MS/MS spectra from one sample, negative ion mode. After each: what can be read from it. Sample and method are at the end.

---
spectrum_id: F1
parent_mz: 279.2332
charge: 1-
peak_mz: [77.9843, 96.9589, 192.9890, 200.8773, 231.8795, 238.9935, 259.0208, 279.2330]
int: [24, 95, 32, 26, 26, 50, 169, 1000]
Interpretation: Tentative composition C18H31O2-. A better scan would help confirm this. Elutes at 163 s.

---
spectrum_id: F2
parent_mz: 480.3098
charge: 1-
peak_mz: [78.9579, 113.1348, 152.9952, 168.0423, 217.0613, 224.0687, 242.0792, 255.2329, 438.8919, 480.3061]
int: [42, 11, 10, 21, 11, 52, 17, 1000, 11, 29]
ion: [null, null, null, null, null, null, null, "C16H31O2-", null, "C23H47NO7P- (precursor)"]
Interpretation: C23H47NO7P-; most likely C23H48NO7P as [M-H]-. No structure assigned. Likely class: Glycerophospholipids. Estimated probability 0.99. Elutes at 187 s.
Structure candidates for C23H48NO7P [M-H]-, most likely first: 30% CCCCCCCCCCCCCCCC(=O)OCC(O)COP(=O)(O)OCCN(C)C; 70% none of these

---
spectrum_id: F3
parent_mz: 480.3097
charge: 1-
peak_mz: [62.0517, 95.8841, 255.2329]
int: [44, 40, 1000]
ion: [null, null, "C16H31O2-"]
Interpretation: C23H47NO7P-; most likely C23H48NO7P as [M-H]-. No structure assigned. Likely class: Glycerophospholipids. Estimated probability 0.75. Elutes at 175 s.
Structure candidates for C23H48NO7P [M-H]-, most likely first: 24% CCCCCCCCCCCCCCCC(=O)OCC(O)COP(=O)(O)OCCN(C)C; 6% CCCCCCCCCCCCCCCC(=O)OC(COCC)COP(=O)(O)OCCN; 70% none of these

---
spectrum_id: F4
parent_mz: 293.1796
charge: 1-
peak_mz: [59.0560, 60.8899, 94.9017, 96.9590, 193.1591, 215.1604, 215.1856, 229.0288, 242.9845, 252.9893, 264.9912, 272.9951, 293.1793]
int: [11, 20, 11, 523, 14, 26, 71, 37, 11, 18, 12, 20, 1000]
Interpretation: C14H29O4S-; most likely C14H30O4S as [M-H]-. No structure assigned. Elutes at 172 s.

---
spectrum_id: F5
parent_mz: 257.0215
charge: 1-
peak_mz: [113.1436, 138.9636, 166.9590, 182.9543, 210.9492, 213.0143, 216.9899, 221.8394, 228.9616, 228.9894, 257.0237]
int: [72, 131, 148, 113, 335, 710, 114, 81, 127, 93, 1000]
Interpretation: Likely nickel adduct ion: NiC6H16N2O3Cl-. Estimated probability 0.73. Elutes at 163 s.

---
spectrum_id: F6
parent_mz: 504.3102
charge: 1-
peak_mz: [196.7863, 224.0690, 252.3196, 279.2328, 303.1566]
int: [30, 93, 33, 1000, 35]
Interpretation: Tentative composition C25H47NO7P-. Elutes at 171 s.

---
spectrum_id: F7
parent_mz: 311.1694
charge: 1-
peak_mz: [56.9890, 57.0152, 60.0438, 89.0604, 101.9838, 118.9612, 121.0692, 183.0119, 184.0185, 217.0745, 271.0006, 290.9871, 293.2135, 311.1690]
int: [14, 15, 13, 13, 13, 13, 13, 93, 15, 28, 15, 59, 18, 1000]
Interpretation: The ion is C17H27O3S-. A better scan would help confirm this. Elutes at 166 s.

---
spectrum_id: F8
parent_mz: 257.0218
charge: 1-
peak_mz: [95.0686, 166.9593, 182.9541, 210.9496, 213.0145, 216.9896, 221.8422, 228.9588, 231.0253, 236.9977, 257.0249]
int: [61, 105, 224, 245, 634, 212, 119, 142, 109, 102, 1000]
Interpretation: Likely nickel adduct ion: NiC6H16N2O3Cl-. Estimated probability 0.73. Elutes at 185 s.

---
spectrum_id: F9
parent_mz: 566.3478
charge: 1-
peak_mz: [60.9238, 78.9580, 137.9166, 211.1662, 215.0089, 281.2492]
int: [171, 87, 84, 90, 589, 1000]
ion: [null, null, null, null, null, "C18H33O2-"]
Interpretation: Probably LPC 18:1, C26H52NO7P, as [M+HCOO]-. Estimated probability 0.75. Elutes at 184 s.

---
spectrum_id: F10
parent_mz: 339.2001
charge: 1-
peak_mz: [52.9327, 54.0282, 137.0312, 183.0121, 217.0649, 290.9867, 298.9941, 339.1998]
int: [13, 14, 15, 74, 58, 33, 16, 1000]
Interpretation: Tentative composition C19H31O3S-. A better scan would help confirm this. Elutes at 178 s.

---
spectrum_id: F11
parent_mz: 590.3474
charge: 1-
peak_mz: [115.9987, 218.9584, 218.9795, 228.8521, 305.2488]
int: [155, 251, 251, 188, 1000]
ion: ["C3H2NO4-", null, null, null, "C20H33O2-"]
Interpretation: Probably LPC 20:3, C28H52NO7P, as [M+HCOO]-. Estimated probability 0.81. Elutes at 165 s.

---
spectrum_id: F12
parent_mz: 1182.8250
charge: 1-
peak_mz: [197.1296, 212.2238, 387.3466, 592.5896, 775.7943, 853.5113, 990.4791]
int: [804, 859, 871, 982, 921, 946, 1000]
ion: ["C10H17N2O2-", null, "C19H43N6O2-", null, "C48H99N6O-", "C45H69N6O10-", null]
Interpretation: Tentative composition C62H108N11O11-. Another ion of the same compound would help confirm this. Estimated probability 0.52. Elutes at 193 s.

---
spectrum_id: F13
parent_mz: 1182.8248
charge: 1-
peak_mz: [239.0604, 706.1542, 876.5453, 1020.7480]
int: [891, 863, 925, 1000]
ion: ["C14H9NO3-•", null, "C44H74N7O11-", null]
Interpretation: Tentative composition C62H108N11O11-. Another ion of the same compound would help confirm this. Estimated probability 0.56. Elutes at 170 s.

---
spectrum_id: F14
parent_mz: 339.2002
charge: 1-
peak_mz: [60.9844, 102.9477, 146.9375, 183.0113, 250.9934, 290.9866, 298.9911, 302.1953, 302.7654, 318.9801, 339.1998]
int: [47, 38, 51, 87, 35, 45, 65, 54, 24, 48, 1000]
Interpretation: Tentative composition C19H31O3S-. A better scan would help confirm this. Elutes at 189 s.

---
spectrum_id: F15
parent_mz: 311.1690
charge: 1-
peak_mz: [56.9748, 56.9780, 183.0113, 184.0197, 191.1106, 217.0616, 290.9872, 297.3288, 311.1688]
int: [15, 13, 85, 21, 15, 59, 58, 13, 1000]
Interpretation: The ion is C17H27O3S-. A better scan would help confirm this. Elutes at 178 s.

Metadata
Organism: Mus musculus
Mass spectrometer: Thermo Q Exactive HF-X Orbitrap
Study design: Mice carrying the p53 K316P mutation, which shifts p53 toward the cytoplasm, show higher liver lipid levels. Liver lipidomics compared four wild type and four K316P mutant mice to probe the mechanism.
Method: reversed phase C18 lipidomics, positive/negative switching
Strain: C57BL/6J
Extract: water/methanol/MTBE liquid-liquid partition
Genotype: wild type
Material: liver
Dataset: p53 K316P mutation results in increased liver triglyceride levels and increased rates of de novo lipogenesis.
